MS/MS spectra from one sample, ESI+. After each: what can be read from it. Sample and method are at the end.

{"title": "S1", "selected_ion_mz": 506.2350, "peak_list": {"422.2007": [23, "C18H32NO10+"], "374.1838": [15, "C20H26N2O5+•"], "355.1499": [25, "C16H23N2O7+"], "337.1358": 20, "319.1278": [19, "C13H21NO8+•"], "309.1462": [50, "C15H21N2O5+"], "308.1509": [15, "C16H22NO5+"], "307.1273": 49, "284.0879": [14, "C11H14N3O6+"], "280.1301": [16, "C13H18N3O4+"], "279.1353": [96, "C14H19N2O4+"], "246.0968": [19, "C10H16NO6+"], "243.1314": 22, "234.1327": [40, "C10H20NO5+"], "230.1367": 26, "227.1020": [21, "C10H15N2O4+"], "225.1271": [20, "C16H17O+"], "217.1234": 18, "216.1222": [100, "C10H18NO4+"], "212.1288": [27, "C11H18NO3+"], "198.1122": [14, "C10H16NO3+"], "187.1054": 19, "180.0678": [20, "C12H8N2+•"], "150.0893": 22, "136.0771": 17, "130.0475": 32, "110.0695": 14, "86.0946": 16}}
ID: Best ion formula, uncertain: C21H36N3O11+. This scan alone may not settle the call. (p = 0.79). Eluted at 1.4 min.

{"title": "S2", "selected_ion_mz": 477.2209, "peak_list": {"350.1256": 18, "249.0768": 25, "248.1331": 20, "241.0732": 17, "231.0956": 63, "230.1358": 24, "229.1175": [92, "C10H17N2O4+"], "216.1160": 24, "203.1030": [100, "C8H15N2O4+"], "185.0855": 17, "183.1127": [100, "C9H15N2O2+"], "159.0756": [16, "C6H11N2O3+"], "158.0792": 25, "148.0561": 20, "143.1156": 21, "140.0701": [56, "C7H10NO2+"], "136.0644": 21, "131.0833": 20, "129.1024": [50, "C6H13N2O+"], "127.0873": [25, "C6H11N2O+"], "124.0391": [17, "C6H6NO2+"], "118.0855": [59, "C5H12NO2+"], "116.0698": [16, "C5H10NO2+"], "102.0521": 30, "89.0686": 16, "88.0383": 18, "86.0952": 25, "84.0811": [26, "C5H10N+"]}}
ID: C19H33N4O10+; most likely C19H32N4O10 as [M+H]+. No structure assigned. This scan alone may not settle the call. (p = 0.86). Eluted at 1.5 min.

{"title": "S3", "selected_ion_mz": 506.2344, "peak_list": {"423.1937": 13, "422.1902": [22, "C20H28N3O7+"], "337.1361": 14, "323.1275": 10, "322.1364": 13, "309.1456": [35, "C15H21N2O5+"], "307.1268": 45, "299.1610": [14, "C14H23N2O5+"], "281.1534": [21, "C19H21O2+"], "279.1345": [100, "C14H19N2O4+"], "247.1030": 14, "246.0967": [12, "C10H16NO6+"], "234.1296": 12, "230.1356": 15, "225.1241": [20, "C11H17N2O3+"], "216.1228": [100, "C10H18NO4+"], "212.1247": [14, "C6H18N3O5+"], "210.0760": [14, "C10H12NO4+"], "207.1115": [13, "C11H15N2O2+"], "198.1114": [20, "C10H16NO3+"], "187.1081": [25, "C8H15N2O3+"], "182.1163": 16, "180.1010": [38, "C10H14NO2+"], "180.0643": 24, "150.0903": [19, "C9H12NO+"], "116.0704": [37, "C5H10NO2+"], "86.0960": [13, "C5H12N+"], "84.0789": 11}}
ID: C21H36N3O11+; most likely C21H35N3O11 as [M+H]+. No structure assigned. (p = 0.74). Eluted at 1.5 min.
Candidates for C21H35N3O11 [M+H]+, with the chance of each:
- CC(C)C(NCC(=O)C(O)C(O)C(O)CO)C(=O)NC(CCC(=O)O)C(=O)N1CCCC1C(=O)O (in silico) (13%)
- other (87%)

{"title": "S4", "selected_ion_mz": 546.2404, "peak_list": {"544.3021": 13, "473.2571": 15, "452.7166": 13, "443.0975": 12, "426.5105": 13, "415.9227": 14, "414.1919": [15, "C21H26N4O5+•"], "394.2476": [14, "C21H34N2O5+•"], "389.1644": 17, "381.0909": [17, "C11H17N4O11+"], "340.1599": 19, "333.1471": 16, "332.1452": [100, "C13H22N3O7+"], "264.0978": [19, "C12H14N3O4+"], "244.1273": 25, "235.0921": [88, "C8H15N2O6+"], "205.0948": 13, "187.1059": 39, "185.0861": 39, "171.0771": [19, "C7H11N2O3+"], "157.0991": 33, "143.1189": 26, "142.0837": 33, "130.0507": [12, "C5H8NO3+"], "127.0874": [22, "C6H11N2O+"], "125.1102": 17, "110.0717": [13, "C5H8N3+"], "109.1088": 13}}
ID: Best ion formula, uncertain: C22H36N5O11+. (p = 0.55). Eluted at 1.6 min.

{"title": "S5", "selected_ion_mz": 249.0842, "peak_list": {"209.0988": 10, "208.1319": 10, "201.1237": 17, "199.1080": 11, "181.0727": 9, "178.1315": 11, "167.0704": [12, "C9H11O3+"], "151.1270": 10, "144.0798": 10, "141.0999": 10, "139.0512": 19, "132.1060": 11, "132.0800": [13, "C9H10N+"], "129.1003": 15, "127.0872": [12, "C6H11N2O+"], "120.0811": [15, "C8H10N+"], "116.0699": [50, "C5H10NO2+"], "113.1064": [19, "C6H13N2+"], "111.0739": 13, "110.0709": 100, "104.0524": 50, "94.0505": [11, "C2H8NO3+"], "93.0428": [12, "C3H6N2Na+"], "88.0370": 19, "86.0957": [90, "C5H12N+"], "85.0384": 13, "84.9607": 11, "84.0807": [39, "C5H10N+"]}}
ID: Best ion formula, uncertain: C10H14N2NaO4+. (p = 0.65). Eluted at 1.4 min.
Candidates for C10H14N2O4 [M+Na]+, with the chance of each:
- Carbidopa, CC(Cc1ccc(O)c(O)c1)(NN)C(=O)O (22%)
- other (78%)

{"title": "S6", "selected_ion_mz": 486.2559, "peak_list": {"471.2094": 9, "438.1623": 15, "360.0901": 8, "347.1440": [10, "C14H23N2O8+"], "246.1108": 19, "245.1142": [100, "C10H17N2O5+"], "242.1498": [31, "C11H20N3O3+"], "239.0978": [11, "C6H15N4O6+"], "225.1677": 9, "215.1363": 9, "211.1142": 10, "209.0936": [16, "C13H11N3+•"], "208.1009": 10, "205.0978": [10, "C11H13N2O2+"], "200.0765": [11, "C5H14NO7+"], "195.0752": 11, "181.0980": [8, "C9H13N2O2+"], "147.1107": 9, "147.0767": [15, "C5H11N2O3+"], "137.0778": 9, "131.1172": [28, "C6H15N2O+"], "130.0508": [13, "C5H8NO3+"], "129.1017": [16, "C6H13N2O+"], "110.0680": 13, "100.1125": [8, "C6H14N+"], "86.0946": 35, "84.0776": 16, "84.0434": 15}}
ID: Best ion formula, uncertain: C21H36N5O8+. This scan alone may not settle the call. (p = 0.76). Eluted at 1.7 min.

{"title": "S7", "selected_ion_mz": 437.2026, "peak_list": {"384.1916": 14, "366.1902": [7, "C19H28NO6+"], "357.1457": [9, "C19H21N2O5+"], "354.1792": 14, "280.1124": [15, "C9H18N3O7+"], "279.1343": [8, "C14H19N2O4+"], "257.1326": 12, "244.1257": 11, "229.1350": 9, "207.1107": 18, "204.1026": 11, "203.1008": 100, "185.0950": 8, "178.0823": [6, "C5H12N3O4+"], "171.0754": [8, "C7H11N2O3+"], "169.1334": [6, "C9H17N2O+"], "169.1062": 8, "165.0564": 7, "137.0756": 8, "136.0743": [71, "C6H8N4+•"], "130.0485": 8, "129.0983": 10, "120.0819": 9, "116.0761": 6, "115.0866": [7, "C5H11N2O+"], "84.0811": [12, "C5H10N+"], "84.0437": [11, "C4H6NO+"], "82.0641": 11}}
ID: Best ion formula, uncertain: C20H29N4O7+. This scan alone may not settle the call. (p = 0.77). Eluted at 1.5 min.

{"title": "S8", "selected_ion_mz": 477.2198, "peak_list": {"351.7477": 11, "319.1862": [11, "C14H27N2O6+"], "299.1580": 11, "263.1845": [11, "C13H27O5+"], "263.1620": [11, "C14H21N3O2+•"], "259.0901": 12, "253.9817": 12, "231.0971": [93, "C9H15N2O5+"], "230.1158": 14, "229.1177": [83, "C10H17N2O4+"], "213.0889": [22, "C12H11N3O+•"], "212.1280": [15, "C11H18NO3+"], "211.1094": [14, "C13H13N3+•"], "204.1049": 11, "203.1008": 100, "186.1330": 20, "185.0924": [11, "C8H13N2O3+"], "183.1117": [49, "C9H15N2O2+"], "168.0653": [33, "C8H10NO3+"], "164.1056": [15, "C8H12N4+•"], "158.0806": [15, "C7H12NO3+"], "155.0750": 11, "140.0721": 22, "118.0861": [30, "C5H12NO2+"], "102.0547": [19, "C4H8NO2+"], "101.0712": [20, "C4H9N2O+"], "86.0937": 26, "84.0433": 22}}
ID: C19H33N4O10+; most likely C19H32N4O10 as [M+H]+. No structure assigned. Likely class: Polypeptides. (p = 0.93). Eluted at 1.5 min.
Candidates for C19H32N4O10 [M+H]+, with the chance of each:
- CC(C)C(NC(=O)C(CCC(=O)O)NC(=O)C(CCC(=O)O)NC(=O)C(N)C(C)O)C(=O)O (in silico) (14%)
- other (86%)

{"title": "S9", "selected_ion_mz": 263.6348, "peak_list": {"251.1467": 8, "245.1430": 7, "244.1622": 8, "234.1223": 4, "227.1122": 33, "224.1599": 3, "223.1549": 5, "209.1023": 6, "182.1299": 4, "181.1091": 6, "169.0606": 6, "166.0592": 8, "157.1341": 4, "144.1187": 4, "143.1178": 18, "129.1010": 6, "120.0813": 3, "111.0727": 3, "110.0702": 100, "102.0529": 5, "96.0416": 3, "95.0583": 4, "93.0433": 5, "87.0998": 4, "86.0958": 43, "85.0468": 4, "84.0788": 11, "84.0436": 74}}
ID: No confident match or formula. Eluted at 1.5 min.

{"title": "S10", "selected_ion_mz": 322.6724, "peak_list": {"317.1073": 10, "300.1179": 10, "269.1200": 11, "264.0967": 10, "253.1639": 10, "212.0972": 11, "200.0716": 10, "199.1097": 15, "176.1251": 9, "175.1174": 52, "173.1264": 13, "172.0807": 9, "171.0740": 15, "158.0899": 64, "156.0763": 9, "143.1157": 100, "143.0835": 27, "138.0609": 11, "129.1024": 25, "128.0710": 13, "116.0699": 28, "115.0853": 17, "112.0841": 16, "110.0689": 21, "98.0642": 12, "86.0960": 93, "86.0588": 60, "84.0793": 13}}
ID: By mass alone: 116.0699 C5H10NO2+, 86.0960 C5H12N+. Possible markers: 86.0960 (leucine or isoleucine immonium). Eluted at 1.5 min.

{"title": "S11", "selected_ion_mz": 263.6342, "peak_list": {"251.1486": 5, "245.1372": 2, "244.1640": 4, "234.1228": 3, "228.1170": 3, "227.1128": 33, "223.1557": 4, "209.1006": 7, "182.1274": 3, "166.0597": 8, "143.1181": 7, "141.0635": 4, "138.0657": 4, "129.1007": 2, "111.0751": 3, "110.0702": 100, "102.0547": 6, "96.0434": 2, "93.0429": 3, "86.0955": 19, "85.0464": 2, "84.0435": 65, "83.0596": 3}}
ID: No annotation. Eluted at 1.6 min.

{"title": "S12", "selected_ion_mz": 515.2453, "peak_list": {"464.1459": 10, "428.2191": 13, "399.2803": 10, "368.2147": [13, "C13H30N5O7+"], "367.1125": [13, "C16H19N2O8+"], "346.1908": [10, "C20H22N6+•"], "303.1355": [24, "C16H19N2O4+"], "302.1364": 100, "270.1924": [10, "C12H24N5O2+"], "269.1236": 13, "255.1487": [13, "C16H19N2O+"], "244.1253": [19, "C5H18N5O6+"], "243.1516": 11, "216.1347": [15, "C9H18N3O3+"], "215.1420": 21, "211.1284": [12, "C7H19N2O5+"], "197.1284": [14, "C10H17N2O2+"], "186.1205": 29, "173.0930": [10, "C7H13N2O3+"], "171.0777": 16, "166.0737": [13, "C8H10N2O2+•"], "157.0971": [15, "C7H13N2O2+"], "156.1022": [11, "C8H14NO2+"], "141.1039": 12, "130.0460": 27, "129.1014": [17, "C6H13N2O+"], "127.0854": 12, "102.0538": 11}}
ID: C21H35N6O9+; most likely C21H34N6O9 as [M+H]+. No structure assigned. Likely class: Carboxylic acids and derivatives. This scan alone may not settle the call. (p = 0.86). Eluted at 1.7 min.
Candidates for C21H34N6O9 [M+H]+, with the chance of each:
- CC(C)C(NC(=O)C(N)CC(N)=O)C(=O)N1CCCC1C(=O)NCC(=O)NC(CCC(=O)O)C(=O)O (in silico) (17%)
- other (83%)

{"title": "S13", "selected_ion_mz": 526.2624, "peak_list": {"526.2609": [17, "C22H36N7O8+ precursor"], "470.2032": 10, "392.1968": [11, "C21H24N6O2+•"], "380.2180": 10, "375.7284": 10, "365.1828": [13, "C17H25N4O5+"], "341.2159": 24, "341.1723": [9, "C16H25N2O6+"], "334.1251": 11, "293.1538": 17, "290.1369": 13, "283.1378": [11, "C11H23O8+"], "280.1140": 12, "244.1654": [10, "C11H22N3O3+"], "230.1407": [43, "C12H16N5+"], "227.1134": 67, "223.1575": [17, "C13H21NO2+•"], "199.0753": [12, "C13H11O2+"], "194.1176": [10, "C11H16NO2+"], "187.0704": [27, "C7H11N2O4+"], "136.0759": [35, "C8H10NO+"], "130.1077": 13, "112.0893": 11, "111.0713": 11, "110.0697": 100, "102.0549": [11, "C4H8NO2+"], "86.0955": [19, "C5H12N+"], "83.0622": 18}}
ID: Best ion formula, uncertain: C22H36N7O8+. This scan alone may not settle the call. (p = 0.69). Eluted at 1.5 min.

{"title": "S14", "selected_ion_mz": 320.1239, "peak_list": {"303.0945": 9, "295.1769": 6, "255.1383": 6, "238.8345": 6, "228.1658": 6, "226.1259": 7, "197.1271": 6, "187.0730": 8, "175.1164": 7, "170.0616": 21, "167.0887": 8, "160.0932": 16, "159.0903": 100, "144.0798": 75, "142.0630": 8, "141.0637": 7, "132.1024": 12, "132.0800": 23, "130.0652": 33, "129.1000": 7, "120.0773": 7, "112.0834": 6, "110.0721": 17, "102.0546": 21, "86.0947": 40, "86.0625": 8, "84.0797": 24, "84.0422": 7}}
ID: The ion is C15H18N3O5+. This scan alone may not settle the call. Eluted at 1.7 min.

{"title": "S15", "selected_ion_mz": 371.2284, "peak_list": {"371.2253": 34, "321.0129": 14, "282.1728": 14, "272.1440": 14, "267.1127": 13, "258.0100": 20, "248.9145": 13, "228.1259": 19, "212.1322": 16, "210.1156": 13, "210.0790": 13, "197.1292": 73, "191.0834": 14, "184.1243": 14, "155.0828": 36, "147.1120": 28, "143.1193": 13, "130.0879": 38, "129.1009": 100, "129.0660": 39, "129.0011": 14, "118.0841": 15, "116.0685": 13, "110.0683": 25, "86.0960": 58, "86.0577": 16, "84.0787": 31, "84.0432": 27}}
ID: The ion is C17H31N4O5+. This scan alone may not settle the call. Eluted at 1.6 min.

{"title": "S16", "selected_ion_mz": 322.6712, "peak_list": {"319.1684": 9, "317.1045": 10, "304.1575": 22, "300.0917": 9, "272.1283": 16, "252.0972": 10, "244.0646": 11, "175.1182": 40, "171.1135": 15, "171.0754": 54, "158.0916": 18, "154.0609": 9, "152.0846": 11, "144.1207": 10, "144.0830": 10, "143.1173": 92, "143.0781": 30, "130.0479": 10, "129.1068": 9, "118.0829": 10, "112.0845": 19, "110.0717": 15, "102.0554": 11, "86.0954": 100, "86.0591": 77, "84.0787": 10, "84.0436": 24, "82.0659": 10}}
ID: By mass alone: 102.0554 C4H8NO2+, 86.0954 C5H12N+, 86.0591 C4H8NO+, 84.0436 C4H6NO+, 82.0659 C5H8N+. Possible markers: 86.0954 (leucine or isoleucine immonium), 84.0436 (glutamate or glutamine fragment). Eluted at 1.6 min.

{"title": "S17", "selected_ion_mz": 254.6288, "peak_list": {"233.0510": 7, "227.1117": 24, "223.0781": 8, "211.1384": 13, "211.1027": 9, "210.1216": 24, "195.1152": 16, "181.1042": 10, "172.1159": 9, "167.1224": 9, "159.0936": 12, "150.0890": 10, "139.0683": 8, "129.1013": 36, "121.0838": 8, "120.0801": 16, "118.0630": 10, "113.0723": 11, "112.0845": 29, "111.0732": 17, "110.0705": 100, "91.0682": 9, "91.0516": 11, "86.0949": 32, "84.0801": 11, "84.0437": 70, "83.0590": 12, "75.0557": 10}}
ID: Unassigned. Eluted at 1.6 min.

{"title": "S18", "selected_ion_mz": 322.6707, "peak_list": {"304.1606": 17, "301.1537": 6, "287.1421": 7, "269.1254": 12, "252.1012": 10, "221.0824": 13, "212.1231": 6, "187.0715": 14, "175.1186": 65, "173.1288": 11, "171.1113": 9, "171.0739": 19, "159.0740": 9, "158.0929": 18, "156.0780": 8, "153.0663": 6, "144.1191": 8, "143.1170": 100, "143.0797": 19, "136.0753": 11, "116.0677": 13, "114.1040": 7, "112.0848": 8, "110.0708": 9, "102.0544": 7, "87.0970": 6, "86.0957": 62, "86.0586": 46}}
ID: By mass alone: 110.0708 C5H8N3+, 102.0544 C4H8NO2+, 86.0957 C5H12N+. Possible markers: 86.0957 (leucine or isoleucine immonium). Eluted at 1.6 min.

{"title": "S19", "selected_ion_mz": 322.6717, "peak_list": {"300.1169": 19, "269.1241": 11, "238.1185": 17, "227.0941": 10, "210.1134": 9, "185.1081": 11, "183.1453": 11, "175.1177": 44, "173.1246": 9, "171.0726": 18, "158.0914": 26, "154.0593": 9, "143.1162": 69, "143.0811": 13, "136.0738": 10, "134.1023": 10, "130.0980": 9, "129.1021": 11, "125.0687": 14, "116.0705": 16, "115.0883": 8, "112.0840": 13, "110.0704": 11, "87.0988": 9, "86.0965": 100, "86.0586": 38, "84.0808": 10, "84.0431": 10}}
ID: By mass alone: 116.0705 C5H10NO2+, 110.0704 C5H8N3+, 86.0965 C5H12N+, 84.0808 C5H10N+. Possible markers: 86.0965 (leucine or isoleucine immonium). Eluted at 1.5 min.

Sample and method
Source: Cutibacterium acnes
Mass spectrometer: maXis
Study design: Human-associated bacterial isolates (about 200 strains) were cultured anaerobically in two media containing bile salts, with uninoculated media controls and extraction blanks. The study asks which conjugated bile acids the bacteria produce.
Run details: strain: Propionibacterium acnes SK137; material: bacterial culture; extract: methanol; time: 72 h anaerobic incubation; medium: reinforced clostridial medium with bile salts; method: polar C18 reverse phase, positive ESI, maXis Q-ToF
Title: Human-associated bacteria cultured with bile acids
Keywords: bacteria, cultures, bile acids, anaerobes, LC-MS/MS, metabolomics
